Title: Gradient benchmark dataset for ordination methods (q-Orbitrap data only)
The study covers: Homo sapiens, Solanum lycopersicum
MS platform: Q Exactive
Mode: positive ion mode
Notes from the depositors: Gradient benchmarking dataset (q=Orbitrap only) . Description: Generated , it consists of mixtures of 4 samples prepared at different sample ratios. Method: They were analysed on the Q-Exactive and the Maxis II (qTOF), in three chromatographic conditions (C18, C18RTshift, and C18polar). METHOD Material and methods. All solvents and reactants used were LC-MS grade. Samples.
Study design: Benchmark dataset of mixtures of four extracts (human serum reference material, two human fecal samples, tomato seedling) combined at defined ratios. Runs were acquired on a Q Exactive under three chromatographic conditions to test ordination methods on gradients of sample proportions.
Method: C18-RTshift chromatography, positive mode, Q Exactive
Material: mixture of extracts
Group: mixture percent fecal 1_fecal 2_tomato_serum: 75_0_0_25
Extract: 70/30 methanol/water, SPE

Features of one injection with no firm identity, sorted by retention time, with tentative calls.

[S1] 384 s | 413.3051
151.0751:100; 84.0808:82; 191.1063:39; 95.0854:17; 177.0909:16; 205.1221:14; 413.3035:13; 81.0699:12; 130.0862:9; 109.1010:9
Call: Fragments with one fitting formula: 130.0862 C6H12NO2+, 109.1010 C8H13+, 95.0854 C7H11+, 84.0808 C5H10N+, 81.0699 C6H9+. Commonly read as 84.0808 (lysine or pipecolate immonium), though other structures fit.

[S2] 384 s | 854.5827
89.0597:100 C4H9O2+; 133.0858:63; 71.0857:37 C5H11+; 87.0441:36 C4H7O2+; 291.2315:25 C19H31O2+; 177.1121:21 C8H17O4+; 247.2054:21 C17H27O+; 85.1012:19 C6H13+; 121.0648:14 C8H9O+; 131.0702:13 C6H11O3+
Call: Tentatively CCCCCCCCCc1ccc(OCCOCCOCCOCCOCCOCCOCCOCCOCCOCCOCCOCCOCCOCCO)cc1 or a related isomer (C43H80O15, [M+NH4]+). Likely class: Phenol ethers.
Candidates for C43H80O15 [M+NH4]+, with the chance of each: CCCCCCCCCc1ccc(OCCOCCOCCOCCOCCOCCOCCOCCOCCOCCOCCOCCOCCOCCO)cc1, p=0.18; CCC(C)CCC(CC)c1ccc(OCCOCCOCCOCCOCCOCCOCCOCCOCCOCCOCCOCCOCCOCCO)cc1, p=0.06; CCCCCCC(C)(C)c1ccc(OCCOCCOCCOCCOCCOCCOCCOCCOCCOCCOCCOCCOCCOCCO)cc1, p=0.04; none of these, p=0.72

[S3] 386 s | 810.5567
89.0597:100 C4H9O2+; 133.0857:58; 87.0441:33 C4H7O2+; 71.0858:30 C5H11+; 291.2317:22 C19H31O2+; 247.2057:21 C17H27O+; 85.1012:19 C6H13+; 177.1122:18 C8H17O4+; 121.0648:17 C8H9O+; 131.0700:10 C6H11O3+
Call: Tentatively CCCCCCCCCc1ccc(OCCOCCOCCOCCOCCOCCOCCOCCOCCOCCOCCOCCOCCO)cc1 or a related isomer (C41H76O14, [M+NH4]+).
Candidates for C41H76O14 [M+NH4]+, with the chance of each: CCCCCCCCCc1ccc(OCCOCCOCCOCCOCCOCCOCCOCCOCCOCCOCCOCCOCCO)cc1, p=0.16; CCCCCCC(C)(C)c1ccc(OCCOCCOCCOCCOCCOCCOCCOCCOCCOCCOCCOCCOCCO)cc1, p=0.05; CCC(C)CCC(CC)c1ccc(OCCOCCOCCOCCOCCOCCOCCOCCOCCOCCOCCOCCOCCO)cc1, p=0.05; CCCCCC(C)(CC)c1ccc(OCCOCCOCCOCCOCCOCCOCCOCCOCCOCCOCCOCCOCCO)cc1, p=0.03; none of these, p=0.71

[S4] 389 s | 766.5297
89.0597:100 C4H9O2+; 133.0858:67; 87.0441:31 C4H7O2+; 71.0857:30 C5H11+; 291.2315:26 C19H31O2+; 85.1012:24 C6H13+; 177.1120:20 C8H17O4+; 247.2052:20 C17H27O+; 121.0647:16 C8H9O+; 131.0701:11 C6H11O3+
Call: Tentatively CCCCCCCCCc1ccc(OCCOCCOCCOCCOCCOCCOCCOCCOCCOCCOCCOCCO)cc1 or a related isomer (C39H72O13, [M+NH4]+).
Candidates for C39H72O13 [M+NH4]+, with the chance of each: CCCCCCCCCc1ccc(OCCOCCOCCOCCOCCOCCOCCOCCOCCOCCOCCOCCO)cc1, p=0.23; CCCCCCC(C)(C)c1ccc(OCCOCCOCCOCCOCCOCCOCCOCCOCCOCCOCCOCCO)cc1, p=0.04; none of these, p=0.73

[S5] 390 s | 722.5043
89.0596:100 C4H9O2+; 133.0857:68; 71.0857:38 C5H11+; 291.2309:31 C19H31O2+; 87.0440:30 C4H7O2+; 85.1012:28 C6H13+; 247.2053:25 C17H27O+; 177.1118:24 C8H17O4+; 121.0646:19 C8H9O+; 147.0804:12 C10H11O+
Call: Tentatively CCCCCCCCCc1ccc(OCCOCCOCCOCCOCCOCCOCCOCCOCCOCCOCCO)cc1 or a related isomer (C37H68O12, [M+NH4]+). Likely class: Phenol ethers.
Candidates for C37H68O12 [M+NH4]+, with the chance of each: CCCCCCCCCc1ccc(OCCOCCOCCOCCOCCOCCOCCOCCOCCOCCOCCO)cc1, p=0.25; CCCCCCC(C)(C)c1ccc(OCCOCCOCCOCCOCCOCCOCCOCCOCCOCCOCCO)cc1, p=0.11; CCC(C)CCC(CC)c1ccc(OCCOCCOCCOCCOCCOCCOCCOCCOCCOCCOCCO)cc1, p=0.06; none of these, p=0.58

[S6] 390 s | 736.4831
103.0388:100 C4H7O3+; 87.0440:41 C4H7O2+; 89.0597:20 C4H9O2+; 71.0857:19 C5H11+; 291.2310:18 C19H31O2+; 85.1012:15 C6H13+; 247.2055:14 C17H27O+; 133.0856:13; 131.0701:12 C6H11O3+; 121.0646:11 C8H9O+
Call: Tentatively CCCCCCCCCc1ccc(OCCOCCOCCOCCOCCOCCOCCOCCOCCOCCOCC(=O)O)cc1 or a related isomer (C37H66O13, [M+NH4]+).
Candidates for C37H66O13 [M+NH4]+, with the chance of each: CCCCCCCCCc1ccc(OCCOCCOCCOCCOCCOCCOCCOCCOCCOCCOCC(=O)O)cc1, p=0.33; CCC(C)CCC(CC)c1ccc(OCCOCCOCCOCCOCCOCCOCCOCCOCCOCCOCC(=O)O)cc1, p=0.07; none of these, p=0.60

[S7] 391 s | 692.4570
103.0388:100 C4H7O3+; 87.0440:40 C4H7O2+; 71.0858:22 C5H11+; 291.2313:20 C19H31O2+; 89.0596:19 C4H9O2+; 85.1012:17 C6H13+; 247.2055:13 C17H27O+; 133.0858:12; 147.0651:11 C6H11O4+; 131.0701:10 C6H11O3+
Call: Tentatively CCCCCCCCCc1ccc(OCCOCCOCCOCCOCCOCCOCCOCCOCCOCC(=O)O)cc1 or a related isomer (C35H62O12, [M+NH4]+).
Candidates for C35H62O12 [M+NH4]+, with the chance of each: CCCCCCCCCc1ccc(OCCOCCOCCOCCOCCOCCOCCOCCOCCOCC(=O)O)cc1, p=0.31; CCC(C)CCC(CC)c1ccc(OCCOCCOCCOCCOCCOCCOCCOCCOCCOCC(=O)O)cc1, p=0.06; none of these, p=0.63

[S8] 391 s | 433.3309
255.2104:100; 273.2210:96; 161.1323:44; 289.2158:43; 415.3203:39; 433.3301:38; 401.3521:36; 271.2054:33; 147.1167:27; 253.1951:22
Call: Precursor loses H2O to 415.3203. Fragments with one fitting formula: 161.1323 C12H17+, 147.1167 C11H15+.

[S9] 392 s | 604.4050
103.0389:100 C4H7O3+; 87.0440:51 C4H7O2+; 291.2315:23 C19H31O2+; 71.0858:23 C5H11+; 131.0703:19 C6H11O3+; 85.1012:16 C6H13+; 121.0647:16 C8H9O+; 89.0597:15 C4H9O2+; 175.0966:15 C8H15O4+; 247.2049:12 C17H27O+
Call: Tentatively CCCCCCCCCc1ccc(OCCOCCOCCOCCOCCOCCOCCOCC(=O)O)cc1 or a related isomer (C31H54O10, [M+NH4]+). Likely class: Phenol ethers.
Candidates for C31H54O10 [M+NH4]+, with the chance of each: CCCCCCCCCc1ccc(OCCOCCOCCOCCOCCOCCOCCOCC(=O)O)cc1, p=0.28; CCC(C)CCC(CC)c1ccc(OCCOCCOCCOCCOCCOCCOCCOCC(=O)O)cc1, p=0.05; CCCCCCC(C)(C)c1ccc(OCCOCCOCCOCCOCCOCCOCCOCC(=O)O)cc1 (in silico), p=0.03; none of these, p=0.64

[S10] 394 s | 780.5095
103.0388:100 C4H7O3+; 87.0441:34 C4H7O2+; 89.0596:22 C4H9O2+; 71.0857:19 C5H11+; 291.2317:18 C19H31O2+; 133.0859:15; 85.1012:14 C6H13+; 247.2054:13 C17H27O+; 131.0701:12 C6H11O3+; 121.0645:10 C8H9O+
Call: Tentatively CCCCCCCCCc1ccc(OCCOCCOCCOCCOCCOCCOCCOCCOCCOCCOCCOCC(=O)O)cc1 or a related isomer (C39H70O14, [M+NH4]+).
Candidates for C39H70O14 [M+NH4]+, with the chance of each: CCCCCCCCCc1ccc(OCCOCCOCCOCCOCCOCCOCCOCCOCCOCCOCCOCC(=O)O)cc1, p=0.27; CCC(C)CCC(CC)c1ccc(OCCOCCOCCOCCOCCOCCOCCOCCOCCOCCOCCOCC(=O)O)cc1, p=0.06; none of these, p=0.67

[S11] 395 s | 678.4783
89.0597:100 C4H9O2+; 133.0858:69; 291.2315:31 C19H31O2+; 71.0857:30 C5H11+; 85.1012:24 C6H13+; 177.1122:24 C8H17O4+; 247.2055:22 C17H27O+; 121.0646:20 C8H9O+; 87.0441:19 C4H7O2+; 147.0802:12 C10H11O+
Call: Tentatively CCCCCCCCCc1ccc(OCCOCCOCCOCCOCCOCCOCCOCCOCCOCCO)cc1 or a related isomer (C35H64O11, [M+NH4]+).
Candidates for C35H64O11 [M+NH4]+, with the chance of each: CCCCCCCCCc1ccc(OCCOCCOCCOCCOCCOCCOCCOCCOCCOCCO)cc1, p=0.12; CCCCCCC(C)(C)c1ccc(OCCOCCOCCOCCOCCOCCOCCOCCOCCOCCO)cc1, p=0.12; CC(C)CC(C)CC(C)c1ccc(OCCOCCOCCOCCOCCOCCOCCOCCOCCOCCO)cc1, p=0.06; none of these, p=0.70

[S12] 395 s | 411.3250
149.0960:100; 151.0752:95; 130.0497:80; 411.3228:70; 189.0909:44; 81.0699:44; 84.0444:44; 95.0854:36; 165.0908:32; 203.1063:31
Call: Fragments with one fitting formula: 149.0960 C10H13O+, 130.0497 C5H8NO3+, 95.0854 C7H11+, 84.0444 C4H6NO+, 81.0699 C6H9+. Commonly read as 84.0444 (glutamate or glutamine fragment), though other structures fit.

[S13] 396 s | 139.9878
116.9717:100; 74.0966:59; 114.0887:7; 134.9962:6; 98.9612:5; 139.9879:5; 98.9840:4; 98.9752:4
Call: Likely inorganic or metal-containing ion. This scan alone may not settle the call.

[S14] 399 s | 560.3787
103.0389:100 C4H7O3+; 87.0440:58 C4H7O2+; 131.0701:28 C6H11O3+; 121.0646:26 C8H9O+; 71.0857:23 C5H11+; 89.0597:18 C4H9O2+; 175.0963:15 C8H15O4+; 247.2052:14 C17H27O+; 291.2318:14 C19H31O2+; 417.2115:13 C20H33O9+
Call: Tentatively CCCCCCCCCc1ccc(OCCOCCOCCOCCOCCOCCOCC(=O)O)cc1 or a related isomer (C29H50O9, [M+NH4]+).
Candidates for C29H50O9 [M+NH4]+, with the chance of each: CCCCCCCCCc1ccc(OCCOCCOCCOCCOCCOCCOCC(=O)O)cc1, p=0.21; CCC(C)CCC(CC)c1ccc(OCCOCCOCCOCCOCCOCCOCC(=O)O)cc1, p=0.08; none of these, p=0.71

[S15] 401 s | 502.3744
89.0597:100; 133.0858:60; 121.0647:57 C8H9O+; 359.2062:56 C18H31O7+; 165.0909:37 C10H13O2+; 291.2317:32; 71.0858:32 C5H11+; 485.3471:27 C27H49O7+ (loss of NH3); 85.1012:25 C6H13+; 247.2057:21 C17H27O+
Call: Tentatively CCCCCCCCCc1ccc(OCCOCCOCCOCCOCCOCCO)cc1 or a related isomer (C27H48O7, [M+NH4]+). Likely class: Benzene and substituted derivatives.
Candidates for C27H48O7 [M+NH4]+, with the chance of each: CCCCCCC(C)(C)c1ccc(OCCOCCOCCOCCOCCOCCO)cc1, p=0.21; CCCCCCCCCc1ccc(OCCOCCOCCOCCOCCOCCO)cc1, p=0.14; none of these, p=0.65

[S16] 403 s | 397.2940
71.0857:100 C5H11+; 121.0646:97 C8H9O+; 319.2630:63 C21H35O2+ (loss of C2H6O3); 89.0596:63; 271.1537:54 C14H23O5+; 99.0803:51 C6H11O+; 81.0336:49 C5H5O+; 165.0909:42 C10H13O2+; 93.0698:39 C7H9+; 81.0699:37 C6H9+
Call: C23H41O5+; most likely C23H40O5 as [M+H]+. No structure assigned. This scan alone may not settle the call.
Candidates for C23H40O5 [M+H]+, with the chance of each: CCCCCCC(C)(C)c1ccc(OCCOCCOCCOCCO)cc1, p=0.14; nonoxynol 4, CCCCCCCCCc1ccc(OCCOCCOCCOCCO)cc1, p=0.12; none of these, p=0.74

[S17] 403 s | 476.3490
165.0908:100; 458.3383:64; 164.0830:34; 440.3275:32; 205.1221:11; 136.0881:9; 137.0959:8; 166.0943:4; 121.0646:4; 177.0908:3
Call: Precursor loses H2O to 458.3383, 2 H2O to 440.3275. Ranked ion formulas (unconfirmed): C27H46N3O4+ 0.80. If right, neutral C27H45N3O4, [M+H]+. Assuming C27H46N3O4+: fragments: 458.3383 C27H44N3O3+, 440.3275 C27H42N3O2+, 205.1221 C13H17O2+, 165.0908 C10H13O2+, 137.0959 C9H13O+.

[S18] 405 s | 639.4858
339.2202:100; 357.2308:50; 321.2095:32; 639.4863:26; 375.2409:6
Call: Ranked ion formulas (unconfirmed): C36H68N2O5P+ 0.10.

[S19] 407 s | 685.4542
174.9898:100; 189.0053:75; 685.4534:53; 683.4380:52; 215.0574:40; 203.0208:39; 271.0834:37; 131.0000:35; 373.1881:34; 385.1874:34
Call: Ranked ion formulas (unconfirmed): C36H66N2O8P+ 0.11.

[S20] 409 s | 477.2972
477.2964:100 C24H46O7P+ (precursor); 155.0102:94 C3H8O5P+; 136.9996:87 C3H6O4P+; 98.9841:69 H4O4P+; 341.3044:68 C21H41O3+; 95.0855:27 C7H11+; 165.0911:23 C10H13O2+; 71.0858:21 C5H11+; 81.0699:20 C6H9+; 211.0364:18 C6H12O6P+
Call: Likely the lipid LPG 18:0 (C24H49O9P, [M+H-2H2O]+).

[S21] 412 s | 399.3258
137.0596:100 C8H9O2+; 163.0752:98 C10H11O2+; 295.1942:74; 177.0908:72 C11H13O2+; 191.1064:52 C12H15O2+; 203.1064:21 C13H15O2+; 399.3251:21 C27H43O2+ (precursor); 189.0908:21 C12H13O2+; 81.0700:18 C6H9+; 83.0856:17 C6H11+
Call: C27H43O2+; most likely C27H42O2 as [M+H]+. No structure assigned. Likely class: Prenol lipids.
Candidates for C27H42O2 [M+H]+, with the chance of each: CC(C)=CCCC(C)=CCCC(C)CCCC1(C)CCc2cc(O)cc(C)c2O1, p=0.30; none of these, p=0.70

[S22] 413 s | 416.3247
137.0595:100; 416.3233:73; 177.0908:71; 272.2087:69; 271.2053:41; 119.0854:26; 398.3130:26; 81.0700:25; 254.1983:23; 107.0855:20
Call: C27H43O3+; most likely C27H42O3 as [M+H]+. No structure assigned. The selected precursor is its M+1 isotope peak.

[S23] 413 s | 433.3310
289.2158:100 C19H29O2+; 161.1323:67 C12H17+; 433.3311:22 C27H45O4+ (precursor); 253.1948:14; 271.2053:11 C19H27O+; 105.0698:8 C8H9+; 115.0752:8 C6H11O2+; 147.1166:7 C11H15+; 125.0959:7 C8H13O+; 95.0854:6 C7H11+
Call: [M+H]+ of C27H44O4; probably Chlorogenin, CC1CCC2(OC1)OC1CC3C4CC(O)C5CC(O)CCC5(C)C4CCC3(C)C1C2C or a near isomer.
Candidates for C27H44O4 [M+H]+, with the chance of each: Gitogenin, CC1CCC2(OC1)OC1CC3C4CCC5CC(O)C(O)CC5(C)C4CCC3(C)C1C2C, p=0.19; CC1CCC2(OC1)OC1CC3C4CCC5C(O)C(O)CCC5(C)C4CCC3(C)C1C2C, p=0.11; Chlorogenin, CC1CCC2(OC1)OC1CC3C4CC(O)C5CC(O)CCC5(C)C4CCC3(C)C1C2C, p=0.07; 5beta-spirostan-1beta,3alpha-diol, CC1CCC2(OC1)OC1CC3C4CCC5CC(O)CC(O)C5(C)C4CCC3(C)C1C2C, p=0.06; CC1CCC2(OC1)OC1CC3C4CC(O)C5CCC(O)CC5(C)C4CCC3(C)C1C2C, p=0.05; none of these, p=0.52

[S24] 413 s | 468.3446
75.0443:100 C3H7O2+; 344.0764:90; 98.9840:75 H4O4P+; 284.0548:68; 425.3023:65 C21H46O6P+ (loss of C2H5N); 71.0857:44 C5H11+; 266.0449:38; 85.1013:37 C6H13+; 327.3255:25 C21H43O2+; 155.0100:24 C3H8O5P+
Call: A weak lead: LPE O-18:0, C23H50NO6P, [M+H]+.

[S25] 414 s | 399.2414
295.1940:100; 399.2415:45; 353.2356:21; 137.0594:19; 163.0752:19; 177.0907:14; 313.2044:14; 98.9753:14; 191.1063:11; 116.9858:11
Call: Precursor loses CH2O2 to 353.2356.

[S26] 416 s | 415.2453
415.2451:100 C23H36NaO5+ (precursor); 119.0854:61 C9H11+; 271.2050:32 C19H27O+; 81.0336:21 C5H5O+; 81.0699:18 C6H9+; 95.0854:14 C7H11+; 121.1010:12; 85.0284:12 C4H5O2+; 93.0698:11 C7H9+; 107.0854:10 C8H11+
Call: C23H36NaO5+; most likely C23H36O5 as [M+Na]+. No structure assigned. This scan alone may not settle the call.

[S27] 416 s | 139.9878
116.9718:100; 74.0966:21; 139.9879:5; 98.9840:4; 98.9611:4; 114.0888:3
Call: Likely inorganic or metal-containing ion.

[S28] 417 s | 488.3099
445.2684:100 C21H43NaO6P+ (loss of C2H5N); 488.3073:21 C23H48NNaO6P+ (precursor); 176.9921:18 C3H7NaO5P+; 154.0496:17 C7H8NO3+; 136.0389:11 C7H6NO2+; 95.0855:10 C7H11+; 427.2614:7; 120.9662:6; 81.0700:6 C6H9+; 93.0699:5 C7H9+
Call: A weak lead: LPE O-18:1, C23H48NO6P, [M+Na]+.

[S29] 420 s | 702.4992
103.0389:100 C4H7O3+; 89.0597:45 C4H9O2+; 71.0858:24 C5H11+; 85.1012:20 C6H13+; 133.0860:19; 87.0441:17 C4H7O2+; 147.0649:13 C6H11O4+; 177.1121:11 C8H17O4+; 103.0753:9 C5H11O2+; 117.0908:9 C6H13O2+
Call: Tentatively CCCCCCCCCCCCOCCOCCOCCOCCOCCOCCOCCOCCOCCOCCOCC(=O)O or a related isomer (C34H68O13, [M+NH4]+).
Candidates for C34H68O13 [M+NH4]+, with the chance of each: CCCCCCCCCCCCOCCOCCOCCOCCOCCOCCOCCOCCOCCOCCOCC(=O)O, p=0.36; none of these, p=0.64

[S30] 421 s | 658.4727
103.0389:100 C4H7O3+; 89.0597:43 C4H9O2+; 71.0858:20 C5H11+; 133.0858:18; 85.1012:17 C6H13+; 87.0440:15 C4H7O2+; 117.0908:9 C6H13O2+; 147.0650:9 C6H11O4+; 257.2470:9 C16H33O2+; 103.0752:8 C5H11O2+
Call: Tentatively CCCCCCCCCCCCOCCOCCOCCOCCOCCOCCOCCOCCOCCOCC(=O)O or a related isomer (C32H64O12, [M+NH4]+).
Candidates for C32H64O12 [M+NH4]+, with the chance of each: CCCCCCCCCCCCOCCOCCOCCOCCOCCOCCOCCOCCOCCOCC(=O)O, p=0.68; none of these, p=0.32

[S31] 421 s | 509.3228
155.0102:100 C3H8O5P+; 98.9841:92 H4O4P+; 173.0209:22 C3H10O6P+; 229.0471:16 C6H14O7P+; 95.0855:12 C7H11+; 81.0699:11 C6H9+; 109.1010:7 C8H13+; 97.1012:5 C7H13+; 83.0857:5 C6H11+; 247.0575:4
Call: A weak lead: LPG O-19:2, C25H49O8P, [M+H]+.

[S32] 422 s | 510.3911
104.1069:100 C5H14NO+; 510.3912:24 C26H57NO6P+ (precursor); 184.0731:17 C5H15NO4P+; 86.0964:17 C5H12N+; 124.9996:11 C2H6O4P+; 98.9840:5 H4O4P+; 155.0103:4 C3H8O5P+
Call: Likely the lipid LPC O-18:0 (C26H56NO6P, [M+H]+).

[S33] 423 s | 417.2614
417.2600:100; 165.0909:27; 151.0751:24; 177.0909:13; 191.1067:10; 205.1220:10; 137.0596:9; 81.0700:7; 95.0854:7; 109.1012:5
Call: Fragments with one fitting formula: 109.1012 C8H13+, 95.0854 C7H11+, 81.0700 C6H9+. Ranked ion formulas (unconfirmed): C23H38NaO5+ 0.16.

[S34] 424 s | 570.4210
103.0388:100 C4H7O3+; 89.0596:46 C4H9O2+; 71.0857:20 C5H11+; 85.1012:19 C6H13+; 87.0440:16 C4H7O2+; 133.0857:15; 103.0752:14 C5H11O2+; 257.2473:10 C16H33O2+; 147.0649:9 C6H11O4+; 177.1118:7 C8H17O4+
Call: Tentatively CCCCCCCCCCCCOCCOCCOCCOCCOCCOCCOCCOCC(=O)O or a related isomer (C28H56O10, [M+NH4]+). Likely class: Carboxylic acids and derivatives.
Candidates for C28H56O10 [M+NH4]+, with the chance of each: CCCCCCCCCCCCOCCOCCOCCOCCOCCOCCOCCOCC(=O)O, p=0.39; none of these, p=0.61
